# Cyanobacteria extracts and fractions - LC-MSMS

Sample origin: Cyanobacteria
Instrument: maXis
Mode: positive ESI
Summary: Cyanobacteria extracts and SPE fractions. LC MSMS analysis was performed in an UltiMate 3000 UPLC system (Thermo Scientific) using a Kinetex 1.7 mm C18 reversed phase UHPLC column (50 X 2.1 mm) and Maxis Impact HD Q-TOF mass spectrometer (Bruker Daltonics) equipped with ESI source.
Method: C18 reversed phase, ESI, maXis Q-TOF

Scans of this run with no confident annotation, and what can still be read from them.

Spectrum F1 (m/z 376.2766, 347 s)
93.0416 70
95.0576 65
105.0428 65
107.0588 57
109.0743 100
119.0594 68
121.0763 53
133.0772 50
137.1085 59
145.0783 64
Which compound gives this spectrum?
Fragments with one fitting formula: 137.1085 C8H13N2+. No confident formula. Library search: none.

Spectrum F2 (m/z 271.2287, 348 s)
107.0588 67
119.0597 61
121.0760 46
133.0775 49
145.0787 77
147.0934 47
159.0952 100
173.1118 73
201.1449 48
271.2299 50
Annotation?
No confident formula. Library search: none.

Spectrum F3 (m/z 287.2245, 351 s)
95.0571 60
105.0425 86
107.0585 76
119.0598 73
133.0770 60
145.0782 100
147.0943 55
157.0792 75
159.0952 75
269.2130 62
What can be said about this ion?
Mass differences fit H2O to 269.2130. No confident formula. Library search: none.

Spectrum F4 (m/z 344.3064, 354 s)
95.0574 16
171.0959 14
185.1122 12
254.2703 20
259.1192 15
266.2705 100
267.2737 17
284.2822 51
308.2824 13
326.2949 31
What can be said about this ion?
Mass differences fit H2O to 326.2949, 2 H2O to 308.2824, C2H4O2 to 284.2822. No confident formula. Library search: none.

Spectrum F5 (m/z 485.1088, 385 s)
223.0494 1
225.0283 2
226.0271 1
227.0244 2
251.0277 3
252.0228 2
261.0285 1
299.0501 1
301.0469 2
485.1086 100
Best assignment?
Candidate ion formulas, none certain: C19H21N2O13+ (score 0.09, explains 95%). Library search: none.

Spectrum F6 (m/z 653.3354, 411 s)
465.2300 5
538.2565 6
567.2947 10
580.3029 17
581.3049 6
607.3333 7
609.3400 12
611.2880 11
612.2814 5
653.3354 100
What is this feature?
Mass differences fit C3H6 to 611.2880, CO2 to 609.3400. No confident formula. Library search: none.

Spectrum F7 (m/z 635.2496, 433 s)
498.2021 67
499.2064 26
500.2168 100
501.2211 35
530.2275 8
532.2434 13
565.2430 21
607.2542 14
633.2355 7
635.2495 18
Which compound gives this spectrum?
Mass differences fit CO to 607.2542. Candidate ion formulas, none certain: C33H40NaO11+ (score 0.13, explains 97%). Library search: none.

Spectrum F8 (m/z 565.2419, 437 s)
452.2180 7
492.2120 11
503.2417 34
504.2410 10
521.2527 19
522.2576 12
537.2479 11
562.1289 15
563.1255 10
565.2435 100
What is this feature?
Mass differences fit CO to 537.2479, CO2 to 521.2527. No confident formula. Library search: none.

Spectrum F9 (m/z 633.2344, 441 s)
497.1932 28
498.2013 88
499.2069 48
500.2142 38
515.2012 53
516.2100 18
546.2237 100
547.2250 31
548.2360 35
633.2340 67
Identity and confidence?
No confident formula. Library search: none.

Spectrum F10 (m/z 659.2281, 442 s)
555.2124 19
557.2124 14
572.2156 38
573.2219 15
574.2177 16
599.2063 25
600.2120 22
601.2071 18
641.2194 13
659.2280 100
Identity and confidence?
Mass differences fit H2O to 641.2194, C2H4O2 to 599.2063. Candidate ion formulas, none certain: C35H35N2O11+ (score 0.10, explains 91%). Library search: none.

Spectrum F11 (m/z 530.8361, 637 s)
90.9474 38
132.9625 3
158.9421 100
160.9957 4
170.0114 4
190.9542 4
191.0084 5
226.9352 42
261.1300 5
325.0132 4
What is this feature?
Reads as inorganic or metal-containing ion.
